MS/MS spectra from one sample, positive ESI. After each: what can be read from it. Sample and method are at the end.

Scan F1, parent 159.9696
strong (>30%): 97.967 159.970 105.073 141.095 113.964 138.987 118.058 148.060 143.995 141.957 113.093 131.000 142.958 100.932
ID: Best ion formula, uncertain: C4H2NO4S+. This spectrum alone may not be enough to confirm it. Some main peaks are unassigned, so the spectrum may be mixed. RT = 2.3 min

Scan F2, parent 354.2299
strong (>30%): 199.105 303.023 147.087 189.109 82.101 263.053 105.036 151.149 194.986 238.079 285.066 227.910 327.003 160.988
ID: Mass differences fit C8H13NO5 to 151.149. Small ions: 151.149 C11H19+. RT = 3.8 min

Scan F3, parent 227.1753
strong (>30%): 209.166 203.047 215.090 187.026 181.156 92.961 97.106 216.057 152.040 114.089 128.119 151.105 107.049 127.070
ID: Best ion formula, uncertain: C12H23N2O2+. Some main peaks are unassigned, so the spectrum may be mixed. RT = 4.4 min

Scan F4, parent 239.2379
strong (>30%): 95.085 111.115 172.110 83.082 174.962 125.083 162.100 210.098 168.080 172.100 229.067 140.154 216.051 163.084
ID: Best ion formula, uncertain: C16H31O+. Some main peaks are unassigned, so the spectrum may be mixed. RT = 5.0 min

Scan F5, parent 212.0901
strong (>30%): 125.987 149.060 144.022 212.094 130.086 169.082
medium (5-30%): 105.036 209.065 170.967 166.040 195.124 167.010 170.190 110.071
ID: Best ion formula, uncertain: C8H15NNaO4+. This ion alone may not settle the call. Some main peaks are unassigned, so the spectrum may be mixed. RT = 5.1 min

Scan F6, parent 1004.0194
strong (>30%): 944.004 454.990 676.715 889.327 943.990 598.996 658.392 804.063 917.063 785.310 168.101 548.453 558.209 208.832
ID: Mass differences fit C2H4O2 to 944.004. RT = 5.2 min

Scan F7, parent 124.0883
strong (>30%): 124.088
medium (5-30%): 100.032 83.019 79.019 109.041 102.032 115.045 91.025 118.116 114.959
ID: Best ion formula, uncertain: C6H10N3+. A better scan would help confirm this. RT = 5.2 min

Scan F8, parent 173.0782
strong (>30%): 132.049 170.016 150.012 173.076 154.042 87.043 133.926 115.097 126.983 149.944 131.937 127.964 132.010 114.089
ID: Possibly a dimer of the ion at 87.043. Small ions: 87.043 C4H7O2+. RT = 5.3 min

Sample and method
Sample origin: Homo sapiens
Instrument: maXis (Bruker Daltonics maXis series)
Preparation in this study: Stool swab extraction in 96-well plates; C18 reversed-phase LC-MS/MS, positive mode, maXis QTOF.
Material: human stool
Project: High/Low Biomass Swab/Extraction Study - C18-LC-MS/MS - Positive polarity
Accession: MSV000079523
